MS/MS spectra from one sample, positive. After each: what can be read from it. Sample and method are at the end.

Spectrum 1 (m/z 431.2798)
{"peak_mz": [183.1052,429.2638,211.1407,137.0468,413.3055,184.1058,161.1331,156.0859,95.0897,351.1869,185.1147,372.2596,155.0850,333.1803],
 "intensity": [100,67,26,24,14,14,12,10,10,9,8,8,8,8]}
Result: Tentative composition C24H40NaO5+. This scan alone may not settle the call. Retention 295 s.

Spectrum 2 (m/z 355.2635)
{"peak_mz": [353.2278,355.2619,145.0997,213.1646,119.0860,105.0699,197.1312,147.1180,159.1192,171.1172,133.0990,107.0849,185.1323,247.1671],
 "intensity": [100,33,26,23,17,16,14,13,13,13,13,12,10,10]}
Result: Tentative composition C24H35O2+. Retention 281 s.

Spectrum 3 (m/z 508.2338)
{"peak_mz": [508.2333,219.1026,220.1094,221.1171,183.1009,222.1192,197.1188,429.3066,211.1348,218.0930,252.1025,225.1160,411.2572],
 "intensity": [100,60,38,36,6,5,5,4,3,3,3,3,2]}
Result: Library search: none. Ranked ion formulas (unconfirmed): C22H39NO10P+ (90% of fragment height). Retention 271 s.

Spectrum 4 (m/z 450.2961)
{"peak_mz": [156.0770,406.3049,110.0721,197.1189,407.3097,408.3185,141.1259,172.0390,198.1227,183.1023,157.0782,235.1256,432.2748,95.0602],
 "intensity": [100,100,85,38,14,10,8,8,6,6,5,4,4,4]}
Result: Tentative composition C24H40N3O5+. Retention 274 s.
Annotated peaks: 406.3049 = C23H40N3O3+ | 235.1256 = C16H15N2+ | 197.1189 = C11H17O3+ | 183.1023 = C10H15O3+ | 172.0390 = C10H6NO2+ | 156.0770 = C6H10N3O2+ | 110.0721 = C5H8N3+ | 95.0602 = C5H7N2+

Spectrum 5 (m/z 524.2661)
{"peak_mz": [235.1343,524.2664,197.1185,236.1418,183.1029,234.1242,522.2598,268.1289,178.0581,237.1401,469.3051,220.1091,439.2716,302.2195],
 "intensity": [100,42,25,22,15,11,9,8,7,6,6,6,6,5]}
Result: Tentative composition C30H38NO7+. Retention 273 s.
Annotated peaks: 235.1343 = C14H19O3+ | 197.1185 = C11H17O3+ | 183.1029 = C10H15O3+

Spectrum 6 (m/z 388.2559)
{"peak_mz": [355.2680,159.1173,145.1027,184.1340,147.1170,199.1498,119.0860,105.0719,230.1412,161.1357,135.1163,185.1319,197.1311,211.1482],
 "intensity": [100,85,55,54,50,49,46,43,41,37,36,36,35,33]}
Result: Tentative composition C16H38NO9+. The call may need more than this one scan. Retention 302 s.
Annotated peaks: 199.1498 = C15H19+ | 185.1319 = C14H17+ | 184.1340 = C10H18NO2+ | 159.1173 = C12H15+ | 147.1170 = C11H15+ | 145.1027 = C11H13+ | 135.1163 = C10H15+ | 119.0860 = C9H11+ | 105.0719 = C8H9+

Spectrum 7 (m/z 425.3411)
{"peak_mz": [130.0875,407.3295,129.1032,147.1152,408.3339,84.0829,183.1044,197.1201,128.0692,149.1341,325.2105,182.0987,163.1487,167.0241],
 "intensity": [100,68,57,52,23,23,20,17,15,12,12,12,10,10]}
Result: C24H45N2O4+; most likely C24H44N2O4 as [M+H]+. No structure assigned. Retention 303 s.
Annotated peaks: 407.3295 = C24H43N2O3+ | 197.1201 = C11H17O3+ | 183.1044 = C10H15O3+ | 182.0987 = C13H12N+ | 163.1487 = C12H19+ | 149.1341 = C11H17+ | 147.1152 = C6H15N2O2+ | 130.0875 = C6H12NO2+ | 129.1032 = C6H13N2O+ | 84.0829 = C5H10N+

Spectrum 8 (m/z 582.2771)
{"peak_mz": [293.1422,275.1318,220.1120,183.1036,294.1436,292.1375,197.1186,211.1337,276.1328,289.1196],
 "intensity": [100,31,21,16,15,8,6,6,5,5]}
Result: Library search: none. No formula scored well. Retention 295 s.

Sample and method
Organism: Mus musculus
Mass spectrometer: impact
Study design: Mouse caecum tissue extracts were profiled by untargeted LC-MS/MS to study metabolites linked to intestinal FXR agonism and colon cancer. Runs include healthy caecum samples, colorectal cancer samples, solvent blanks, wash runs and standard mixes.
Run details: health: healthy; method: C18 RP-UHPLC, Bruker Maxis Impact, positive ESI; extract: methanol-water (1:1); material: caecum tissue
Dataset: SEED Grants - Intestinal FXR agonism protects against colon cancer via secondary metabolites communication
